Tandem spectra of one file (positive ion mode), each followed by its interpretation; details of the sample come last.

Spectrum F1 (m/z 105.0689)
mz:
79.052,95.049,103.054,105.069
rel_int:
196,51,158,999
Ion formula C8H9+; adduct and structure open. It comes off at 215 s.

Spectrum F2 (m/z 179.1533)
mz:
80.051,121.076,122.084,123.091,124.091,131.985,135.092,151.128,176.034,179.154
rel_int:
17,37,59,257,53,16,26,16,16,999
Precursor loses C4H8 to 123.091. Tentative composition C11H19N2+. It comes off at 217 s.
Possible structures for C11H18N2 [M+H]+ (probability): Cc1cnc(C)c(CCC(C)C)n1 20% | 2,3-dimethyl-5-(2-methylbutyl)pyrazine, CCC(C)Cc1cnc(C)c(C)n1 8% | 5-Isopentyl-2,3-dimethylpyrazine, Cc1ncc(CCC(C)C)nc1C 6% | 2,5-Dimethyl-3-(2-methylbutyl)pyrazine, CCC(C)Cc1nc(C)cnc1C 4% | not listed 62%

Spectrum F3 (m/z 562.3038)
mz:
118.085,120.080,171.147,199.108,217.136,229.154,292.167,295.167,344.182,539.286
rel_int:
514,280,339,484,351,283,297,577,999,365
By mass alone: 120.080 C8H10N+, 118.085 C5H12NO2+. Commonly read as 120.080 (phenylalanine immonium), though other structures fit. It comes off at 211 s.

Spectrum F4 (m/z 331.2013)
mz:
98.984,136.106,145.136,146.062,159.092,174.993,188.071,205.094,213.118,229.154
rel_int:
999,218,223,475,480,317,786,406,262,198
Ion formula C19H27N2O3+; adduct and structure open. A better scan would help confirm this. Some main peaks are unassigned, so the spectrum may be mixed. It comes off at 223 s.

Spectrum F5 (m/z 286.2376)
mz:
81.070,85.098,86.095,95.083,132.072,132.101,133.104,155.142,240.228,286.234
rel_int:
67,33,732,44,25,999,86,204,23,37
Tentatively 2-(decanoylamino)hexanoic acid, CCCCCCCCCC(=O)NC(CCCC)C(=O)O or a related isomer (C16H31NO3, [M+H]+). Class: Carboxylic acids and derivatives. It comes off at 267 s.
Possible structures for C16H31NO3 [M+H]+ (probability): Leu-C10:0, CCCCCCCCCC(=O)NC(CC(C)C)C(=O)O 30% | 2-(decanoylamino)hexanoic acid, CCCCCCCCCC(=O)NC(CCCC)C(=O)O 4% | 2-(decanoylamino)-3-methylpentanoic acid, CCCCCCCCCC(=O)NC(C(=O)O)C(C)CC (in silico) 3% | not listed 63%

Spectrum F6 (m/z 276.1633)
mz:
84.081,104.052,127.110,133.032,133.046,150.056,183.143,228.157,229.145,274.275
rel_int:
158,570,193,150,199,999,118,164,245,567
Precursor loses CH4S to 228.157. [M+H]+ of C13H25NO3S, probably Met-C8:0, CCCCCCCC(=O)NC(CCSC)C(=O)O. Class: Carboxylic acids and derivatives. It comes off at 208 s.
Possible structures for C13H25NO3S [M+H]+ (probability): Met-C8:0, CCCCCCCC(=O)NC(CCSC)C(=O)O 83% | not listed 17%

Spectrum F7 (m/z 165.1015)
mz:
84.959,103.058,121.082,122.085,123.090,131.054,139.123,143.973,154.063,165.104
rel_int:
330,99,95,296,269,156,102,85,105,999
Precursor loses C2H2O to 123.090. It comes off at 233 s.

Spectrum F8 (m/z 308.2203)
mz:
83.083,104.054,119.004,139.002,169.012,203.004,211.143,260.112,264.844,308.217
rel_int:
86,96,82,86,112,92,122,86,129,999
Ion formula C16H31NNaO3+; adduct and structure open. Another ion of the same compound would help confirm this. It comes off at 266 s.

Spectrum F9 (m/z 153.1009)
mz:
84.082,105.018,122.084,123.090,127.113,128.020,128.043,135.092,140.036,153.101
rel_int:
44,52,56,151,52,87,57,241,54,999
Precursor loses CH2O to 123.090. Ion formula C8H13N2O+; adduct and structure open. A better scan would help confirm this. It comes off at 215 s.

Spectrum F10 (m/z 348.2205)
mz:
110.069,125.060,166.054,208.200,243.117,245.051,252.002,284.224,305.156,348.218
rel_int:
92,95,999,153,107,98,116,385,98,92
Ion C17H34NO4S+, likely [M+H]+ of C17H33NO4S; structure open. A better scan would help confirm this. It comes off at 230 s.

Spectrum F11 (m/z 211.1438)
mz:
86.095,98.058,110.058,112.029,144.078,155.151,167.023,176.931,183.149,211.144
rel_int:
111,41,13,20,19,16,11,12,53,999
Precursor loses CO to 183.149. Tentative composition C11H19N2O2+. Class: Carboxylic acids and derivatives. It comes off at 251 s.
Possible structures for C11H18N2O2 [M+H]+ (probability): Cyclo(proline-leucine), CC(C)CC1NC(=O)C2CCCN2C1=O 6% | CCCCC1NC(=O)C2CCCN2C1=O 5% | not listed 89%

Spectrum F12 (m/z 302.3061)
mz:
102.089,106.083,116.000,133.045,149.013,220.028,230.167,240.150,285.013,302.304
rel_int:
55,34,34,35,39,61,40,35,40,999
Tentative composition C18H40NO2+. It comes off at 231 s.

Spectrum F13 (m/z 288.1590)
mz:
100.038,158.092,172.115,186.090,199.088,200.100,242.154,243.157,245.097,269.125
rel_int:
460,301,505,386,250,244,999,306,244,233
Ion C17H22NO3+, likely [M+H]+ of C17H21NO3; structure open. It comes off at 214 s.

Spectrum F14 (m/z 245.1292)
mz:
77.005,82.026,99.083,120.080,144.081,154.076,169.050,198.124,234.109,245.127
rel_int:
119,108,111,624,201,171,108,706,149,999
Tentative composition C14H17N2O2+. It comes off at 233 s.

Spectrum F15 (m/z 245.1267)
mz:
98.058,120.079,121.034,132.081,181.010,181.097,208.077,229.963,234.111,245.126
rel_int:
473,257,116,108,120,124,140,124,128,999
Ion formula C14H17N2O2+; adduct and structure open. A better scan would help confirm this. It comes off at 231 s.

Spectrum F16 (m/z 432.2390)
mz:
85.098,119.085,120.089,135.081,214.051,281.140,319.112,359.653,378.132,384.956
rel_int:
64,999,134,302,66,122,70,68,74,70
Ion formula C24H34NO6+; adduct and structure open. A better scan would help confirm this. It comes off at 239 s.

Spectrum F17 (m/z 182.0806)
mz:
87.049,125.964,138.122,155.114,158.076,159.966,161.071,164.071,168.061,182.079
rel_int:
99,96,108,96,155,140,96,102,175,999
Tentative composition C9H12NO3+. A better scan would help confirm this. It comes off at 256 s.

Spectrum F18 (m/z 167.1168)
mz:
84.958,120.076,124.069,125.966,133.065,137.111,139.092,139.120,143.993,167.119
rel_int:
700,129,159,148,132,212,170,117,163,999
Precursor loses CO to 139.120. It comes off at 236 s.

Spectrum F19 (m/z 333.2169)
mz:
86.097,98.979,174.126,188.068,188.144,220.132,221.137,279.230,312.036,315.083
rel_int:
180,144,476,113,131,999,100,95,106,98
Ion C19H29N2O3+, likely [M+H]+ of C19H28N2O3; structure open. A better scan would help confirm this. It comes off at 221 s.

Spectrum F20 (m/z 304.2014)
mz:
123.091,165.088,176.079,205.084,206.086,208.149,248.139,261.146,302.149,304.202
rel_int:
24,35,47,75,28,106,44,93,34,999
Tentative composition C17H26N3O2+. A better scan would help confirm this. It comes off at 208 s.

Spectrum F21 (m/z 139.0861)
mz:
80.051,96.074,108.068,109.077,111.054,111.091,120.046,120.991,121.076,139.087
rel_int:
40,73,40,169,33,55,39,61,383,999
Precursor loses H2O to 121.076, CO to 111.091. By mass alone: 109.077 C6H9N2+, 80.051 C5H6N+. It comes off at 239 s.

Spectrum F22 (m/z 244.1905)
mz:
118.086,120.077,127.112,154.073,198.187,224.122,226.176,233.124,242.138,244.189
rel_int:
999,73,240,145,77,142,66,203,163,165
Ion C13H26NO3+, likely [M+H]+ of C13H25NO3; structure open. Class: Carboxylic acids and derivatives. It comes off at 210 s.
Possible structures for C13H25NO3 [M+H]+ (probability): Val-C8:0, CCCCCCCC(=O)NC(C(=O)O)C(C)C 20% | 2-(octanoylamino)pentanoic acid, CCCCCCCC(=O)NC(CCC)C(=O)O 5% | not listed 75%

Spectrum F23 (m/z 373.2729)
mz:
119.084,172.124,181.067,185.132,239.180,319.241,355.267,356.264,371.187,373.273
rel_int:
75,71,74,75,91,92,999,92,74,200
Ion formula C24H37O3+; adduct and structure open. It comes off at 210 s.

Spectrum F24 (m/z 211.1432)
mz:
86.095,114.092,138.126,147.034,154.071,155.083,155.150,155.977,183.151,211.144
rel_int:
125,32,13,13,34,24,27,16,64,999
Tentatively Cyclo(proline-leucine), CC(C)CC1NC(=O)C2CCCN2C1=O or a related isomer (C11H18N2O2, [M+H]+). It comes off at 227 s.

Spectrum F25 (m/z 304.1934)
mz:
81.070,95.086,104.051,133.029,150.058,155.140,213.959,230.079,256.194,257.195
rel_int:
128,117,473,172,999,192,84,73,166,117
Likely 2-(decanoylamino)-4-methylsulfanylbutanoic acid, CCCCCCCCCC(=O)NC(CCSC)C(=O)O or a close isomer (C15H29NO3S, [M+H]+). Class: Carboxylic acids and derivatives. It comes off at 246 s.
Possible structures for C15H29NO3S [M+H]+ (probability): 2-(decanoylamino)-4-methylsulfanylbutanoic acid, CCCCCCCCCC(=O)NC(CCSC)C(=O)O 43% | not listed 57%

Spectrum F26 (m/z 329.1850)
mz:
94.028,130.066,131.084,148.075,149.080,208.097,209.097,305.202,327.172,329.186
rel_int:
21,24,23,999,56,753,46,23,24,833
Tentative composition C19H25N2O3+. It comes off at 212 s.

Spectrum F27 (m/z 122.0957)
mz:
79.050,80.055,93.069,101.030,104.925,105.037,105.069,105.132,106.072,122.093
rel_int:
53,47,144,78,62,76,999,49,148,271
Precursor loses NH3 to 105.069. Ion formula C8H12N+; adduct and structure open. Class: Benzene and substituted derivatives. A better scan would help confirm this. It comes off at 211 s.

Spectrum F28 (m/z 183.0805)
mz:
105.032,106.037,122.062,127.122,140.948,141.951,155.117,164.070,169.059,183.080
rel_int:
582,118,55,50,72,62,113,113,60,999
Precursor loses C6H6 to 105.032. Tentatively Benzophenone, O=C(c1ccccc1)c1ccccc1 (C13H10O, [M+H]+). Class: Benzene and substituted derivatives. It comes off at 229 s.
Possible structures for C13H10O [M+H]+ (probability): Benzophenone, O=C(c1ccccc1)c1ccccc1 57% | not listed 43%

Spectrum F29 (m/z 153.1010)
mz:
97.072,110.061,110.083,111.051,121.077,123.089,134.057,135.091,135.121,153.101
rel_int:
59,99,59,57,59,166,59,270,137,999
Precursor loses CH2O to 123.089. Ion formula C8H13N2O+; adduct and structure open. A better scan would help confirm this. It comes off at 246 s.

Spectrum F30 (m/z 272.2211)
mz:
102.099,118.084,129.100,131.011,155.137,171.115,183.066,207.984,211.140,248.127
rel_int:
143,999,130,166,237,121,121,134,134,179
Ion formula C15H30NO3+; adduct and structure open. A better scan would help confirm this. Some main peaks are unassigned, so the spectrum may be mixed. It comes off at 250 s.

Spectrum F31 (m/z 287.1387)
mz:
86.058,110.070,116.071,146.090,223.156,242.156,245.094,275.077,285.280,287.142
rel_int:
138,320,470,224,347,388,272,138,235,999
By mass alone: 146.090 C5H12N3O2+, 116.071 C5H10NO2+, 86.058 C4H8NO+. It comes off at 216 s.

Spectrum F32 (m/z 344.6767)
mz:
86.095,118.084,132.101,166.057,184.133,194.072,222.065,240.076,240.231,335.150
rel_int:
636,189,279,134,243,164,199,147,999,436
By mass alone: 118.084 C5H12NO2+, 86.095 C5H12N+. Commonly read as 86.095 (leucine or isoleucine immonium), though other structures fit. It comes off at 211 s.

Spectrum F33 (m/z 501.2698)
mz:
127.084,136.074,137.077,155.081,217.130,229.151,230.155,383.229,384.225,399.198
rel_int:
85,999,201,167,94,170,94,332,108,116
Tentative composition C21H37N6O8+. This spectrum alone may not be enough to confirm it. It comes off at 221 s.

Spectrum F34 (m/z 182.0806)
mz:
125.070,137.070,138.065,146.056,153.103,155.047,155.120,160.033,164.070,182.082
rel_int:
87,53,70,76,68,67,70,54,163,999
Precursor loses H2O to 164.070. Ion formula C9H12NO3+; adduct and structure open. A better scan would help confirm this. It comes off at 207 s.

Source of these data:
Sample origin: Enterococcus faecium
Instrument: maXis 4G
Extract: solid-phase extraction, methanol eluate
Medium: tryptic soy broth
Material: culture supernatant
Title: AMG Bloom Attack
Repository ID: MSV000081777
